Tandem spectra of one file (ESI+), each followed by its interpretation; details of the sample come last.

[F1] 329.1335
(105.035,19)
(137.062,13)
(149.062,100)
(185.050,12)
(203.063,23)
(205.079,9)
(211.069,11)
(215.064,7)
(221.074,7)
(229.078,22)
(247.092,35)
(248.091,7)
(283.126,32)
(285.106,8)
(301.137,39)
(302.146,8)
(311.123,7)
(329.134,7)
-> Best ion formula, uncertain: C17H22NaO5+. Another ion of the same compound would help confirm this. RT 3.4 min.

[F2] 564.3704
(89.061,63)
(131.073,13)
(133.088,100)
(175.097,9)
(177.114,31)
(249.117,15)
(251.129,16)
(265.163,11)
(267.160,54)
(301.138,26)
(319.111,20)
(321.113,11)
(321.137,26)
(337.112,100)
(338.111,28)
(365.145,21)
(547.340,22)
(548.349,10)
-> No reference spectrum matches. Formula: undetermined. Neutral losses: NH3 to 547.340. By mass alone: 89.061 C4H9O2+. Often a marker: 89.061 (polyethylene glycol unit); isomers are possible. RT 3.3 min.

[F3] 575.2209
(149.059,8)
(167.073,20)
(181.051,9) = C9H9O4+
(233.082,8)
(249.117,19)
(261.115,23) = C15H17O4+
(262.120,8)
(265.147,21) = C15H21O4+
(267.161,6) = C15H23O4+
(287.060,8)
(337.111,89) = C20H17O5+
(338.115,14)
(365.141,51)
(366.151,12)
(571.327,5)
(572.333,31)
(573.338,8)
(575.220,100) = precursor
-> Likely formula C31H36O9 ([M+Na]+, ion C31H36NaO9+). A better scan would help confirm this. RT 3.3 min.

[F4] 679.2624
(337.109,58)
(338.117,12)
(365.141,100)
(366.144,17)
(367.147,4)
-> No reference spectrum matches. Tentative formulas, best first: C33H43O15+ (100% of fragment height). RT 2.8 min.

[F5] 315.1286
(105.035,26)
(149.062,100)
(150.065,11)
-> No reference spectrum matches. Tentative formulas, best first: C16H19N4OS+ (100% of fragment height). RT 3.3 min.

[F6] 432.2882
(87.046,13) = C4H7O2+
(89.060,100)
(90.066,10)
(133.088,98)
(149.065,9)
(177.115,38)
(189.094,7)
(213.050,8)
(221.073,7) = C14H9N2O+
(221.142,8)
(231.058,14)
(233.084,9)
(249.068,17)
(250.076,8)
(261.116,8)
(267.164,7)
(415.259,17) = C24H35N2O4+
(416.267,9)
-> Best ion formula, uncertain: C24H38N3O4+. A better scan would help confirm this. RT 3.0 min.

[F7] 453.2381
(105.035,6) = C7H5O+
(149.061,5) = C9H9O2+
(239.132,4) = C14H15N4+
(315.120,3)
(435.227,57) = C19H32N4NaO6+
(436.167,3)
(436.234,16)
(451.220,15)
(453.238,100) = precursor
-> Best ion formula, uncertain: C19H34N4NaO7+. Another ion of the same compound would help confirm this. RT 2.9 min.

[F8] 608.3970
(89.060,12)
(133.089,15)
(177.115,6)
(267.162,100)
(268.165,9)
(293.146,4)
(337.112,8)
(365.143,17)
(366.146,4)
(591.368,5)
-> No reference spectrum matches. Formula: undetermined. By mass alone: 89.060 C4H9O2+. RT 3.4 min.

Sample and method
Organism or sample type: Homo sapiens
Instrument: maXis
Preparation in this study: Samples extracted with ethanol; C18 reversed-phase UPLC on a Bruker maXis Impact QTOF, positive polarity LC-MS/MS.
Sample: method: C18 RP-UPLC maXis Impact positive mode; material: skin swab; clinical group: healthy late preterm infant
